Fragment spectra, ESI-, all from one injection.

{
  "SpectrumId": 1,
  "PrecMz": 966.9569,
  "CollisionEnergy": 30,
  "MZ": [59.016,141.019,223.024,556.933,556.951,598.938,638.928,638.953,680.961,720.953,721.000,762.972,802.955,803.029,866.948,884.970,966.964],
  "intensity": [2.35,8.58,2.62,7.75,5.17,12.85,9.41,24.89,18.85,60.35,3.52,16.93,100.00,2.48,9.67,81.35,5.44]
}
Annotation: Likely salt cluster ion: C20H34O25PNa8K2-. This scan alone may not settle the call. Eluted at 6.0 min.

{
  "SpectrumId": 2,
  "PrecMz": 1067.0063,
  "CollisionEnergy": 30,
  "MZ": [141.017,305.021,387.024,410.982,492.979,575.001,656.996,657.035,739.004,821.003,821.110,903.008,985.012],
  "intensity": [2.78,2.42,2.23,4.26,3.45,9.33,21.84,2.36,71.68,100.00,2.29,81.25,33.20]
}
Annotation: Likely salt cluster ion: C24H39O28Na11K-. Eluted at 6.0 min.

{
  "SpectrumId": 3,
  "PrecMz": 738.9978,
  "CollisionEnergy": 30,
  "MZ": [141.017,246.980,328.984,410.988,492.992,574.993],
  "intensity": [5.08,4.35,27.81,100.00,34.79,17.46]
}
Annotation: Likely salt cluster ion: C14H23N2O21Na8-. Eluted at 6.0 min.

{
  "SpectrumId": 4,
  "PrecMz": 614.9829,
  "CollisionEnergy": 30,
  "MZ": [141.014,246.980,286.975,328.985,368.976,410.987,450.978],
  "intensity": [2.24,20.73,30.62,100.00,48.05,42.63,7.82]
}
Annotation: Reads as inorganic or metal-containing ion. Eluted at 6.0 min.

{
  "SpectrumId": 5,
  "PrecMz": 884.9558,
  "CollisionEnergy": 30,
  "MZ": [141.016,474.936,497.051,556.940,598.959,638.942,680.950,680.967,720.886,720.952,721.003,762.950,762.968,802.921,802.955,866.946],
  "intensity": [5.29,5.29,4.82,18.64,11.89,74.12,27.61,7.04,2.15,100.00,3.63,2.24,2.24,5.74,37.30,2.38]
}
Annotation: Likely salt cluster ion: C18H31O23PNa7K2-. Eluted at 6.0 min.

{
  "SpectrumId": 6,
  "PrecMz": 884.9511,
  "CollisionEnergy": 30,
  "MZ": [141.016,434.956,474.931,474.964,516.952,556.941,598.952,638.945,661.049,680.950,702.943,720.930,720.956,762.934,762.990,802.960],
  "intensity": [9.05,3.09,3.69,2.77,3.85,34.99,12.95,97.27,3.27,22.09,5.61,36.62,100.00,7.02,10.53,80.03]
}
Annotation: Likely salt cluster ion: C18H31O23PNa7K2-. Eluted at 6.1 min.

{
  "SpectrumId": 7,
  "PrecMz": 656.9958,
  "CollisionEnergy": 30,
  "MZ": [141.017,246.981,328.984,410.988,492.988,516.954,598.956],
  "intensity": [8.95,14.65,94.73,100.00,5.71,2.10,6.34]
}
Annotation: Reads as inorganic or metal-containing ion. Eluted at 6.0 min.

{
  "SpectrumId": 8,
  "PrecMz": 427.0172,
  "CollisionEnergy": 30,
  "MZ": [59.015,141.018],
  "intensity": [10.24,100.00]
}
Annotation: Likely salt cluster ion: C10H16O11Na5-. Eluted at 6.0 min.

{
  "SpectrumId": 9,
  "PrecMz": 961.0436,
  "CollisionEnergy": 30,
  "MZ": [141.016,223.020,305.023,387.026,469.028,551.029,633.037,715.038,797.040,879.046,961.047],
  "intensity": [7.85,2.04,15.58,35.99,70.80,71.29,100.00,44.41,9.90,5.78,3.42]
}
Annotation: Likely salt cluster ion: C24H36O24Na11-. Eluted at 6.0 min.

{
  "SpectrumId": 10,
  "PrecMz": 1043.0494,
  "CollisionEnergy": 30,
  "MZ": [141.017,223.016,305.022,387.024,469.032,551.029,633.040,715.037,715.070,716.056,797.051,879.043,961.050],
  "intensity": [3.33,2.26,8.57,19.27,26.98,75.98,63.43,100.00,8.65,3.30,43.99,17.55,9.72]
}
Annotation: Likely salt cluster ion: C26H39O26Na12-. Eluted at 6.0 min.

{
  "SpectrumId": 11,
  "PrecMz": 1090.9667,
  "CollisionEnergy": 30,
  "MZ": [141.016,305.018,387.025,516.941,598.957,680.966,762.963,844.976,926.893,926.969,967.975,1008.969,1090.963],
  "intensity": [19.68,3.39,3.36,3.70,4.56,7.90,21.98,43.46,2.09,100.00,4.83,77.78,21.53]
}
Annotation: Likely salt cluster ion: C24H39O28PNa9K2-. Eluted at 6.0 min.

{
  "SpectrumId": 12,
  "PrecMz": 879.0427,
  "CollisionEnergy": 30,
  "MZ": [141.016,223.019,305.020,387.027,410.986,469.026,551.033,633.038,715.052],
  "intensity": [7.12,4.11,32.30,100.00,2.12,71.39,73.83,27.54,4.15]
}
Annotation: Likely salt cluster ion: C22H33O22Na10-. Eluted at 6.0 min.

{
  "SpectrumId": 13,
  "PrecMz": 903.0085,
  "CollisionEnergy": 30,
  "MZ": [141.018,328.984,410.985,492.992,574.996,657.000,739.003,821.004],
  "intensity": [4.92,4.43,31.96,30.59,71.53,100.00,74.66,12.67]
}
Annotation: Likely salt cluster ion: C20H31O22F3Na8K-. Eluted at 6.0 min.

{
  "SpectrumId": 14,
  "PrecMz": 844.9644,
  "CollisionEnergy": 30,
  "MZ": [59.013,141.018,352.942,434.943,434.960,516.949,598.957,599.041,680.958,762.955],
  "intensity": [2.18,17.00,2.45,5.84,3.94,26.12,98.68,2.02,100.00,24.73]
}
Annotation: Likely salt cluster ion: C18H30O22PNa6K2-. Eluted at 6.1 min.

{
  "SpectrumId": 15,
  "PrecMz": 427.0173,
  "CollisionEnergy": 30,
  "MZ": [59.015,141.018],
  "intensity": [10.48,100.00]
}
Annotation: Likely salt cluster ion: C10H16O11Na5-. Eluted at 6.1 min.

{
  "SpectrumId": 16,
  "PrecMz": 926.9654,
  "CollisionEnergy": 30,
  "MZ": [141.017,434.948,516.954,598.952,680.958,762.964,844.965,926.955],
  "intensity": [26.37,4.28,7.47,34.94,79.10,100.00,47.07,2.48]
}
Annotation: Likely salt cluster ion: C20H33O24PNa7K2-. Eluted at 6.0 min.

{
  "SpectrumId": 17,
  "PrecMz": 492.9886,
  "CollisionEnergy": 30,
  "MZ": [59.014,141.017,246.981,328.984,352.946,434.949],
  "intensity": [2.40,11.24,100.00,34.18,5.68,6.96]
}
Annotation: Reads as inorganic or metal-containing ion. Eluted at 6.0 min.

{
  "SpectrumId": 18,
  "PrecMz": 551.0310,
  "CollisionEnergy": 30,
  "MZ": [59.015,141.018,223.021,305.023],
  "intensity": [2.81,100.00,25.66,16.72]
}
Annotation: Likely salt cluster ion: C14H21O14Na6-. Eluted at 6.0 min.

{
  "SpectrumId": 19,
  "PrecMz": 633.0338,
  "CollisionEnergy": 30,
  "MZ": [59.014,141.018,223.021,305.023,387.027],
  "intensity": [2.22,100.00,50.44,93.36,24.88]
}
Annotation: Likely salt cluster ion: C16H24O16Na7-. Eluted at 6.0 min.

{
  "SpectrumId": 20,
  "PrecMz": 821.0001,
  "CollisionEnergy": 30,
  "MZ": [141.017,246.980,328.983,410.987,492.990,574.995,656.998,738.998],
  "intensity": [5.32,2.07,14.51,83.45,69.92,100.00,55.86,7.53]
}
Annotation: Likely salt cluster ion: C16H26N2O23Na9-. Eluted at 6.0 min.

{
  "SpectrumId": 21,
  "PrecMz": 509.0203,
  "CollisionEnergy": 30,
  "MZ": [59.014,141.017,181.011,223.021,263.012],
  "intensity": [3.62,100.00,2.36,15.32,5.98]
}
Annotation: Likely salt cluster ion: C12H19O13Na6-. Eluted at 6.0 min.

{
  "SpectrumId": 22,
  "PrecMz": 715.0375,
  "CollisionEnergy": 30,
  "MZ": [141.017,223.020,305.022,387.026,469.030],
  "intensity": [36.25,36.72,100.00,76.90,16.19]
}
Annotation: Likely salt cluster ion: C18H27O18Na8-. Eluted at 6.0 min.

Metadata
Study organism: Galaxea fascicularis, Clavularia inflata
Acquired on: ABI Sciex 6600 TripleTOF
Study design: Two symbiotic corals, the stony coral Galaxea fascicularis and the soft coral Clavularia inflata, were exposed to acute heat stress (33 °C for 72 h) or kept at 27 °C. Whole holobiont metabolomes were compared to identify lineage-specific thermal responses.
Material: whole coral holobiont
Treatment: heat stress (33 °C)
Time: 72 h
Method: HILIC, negative mode
Data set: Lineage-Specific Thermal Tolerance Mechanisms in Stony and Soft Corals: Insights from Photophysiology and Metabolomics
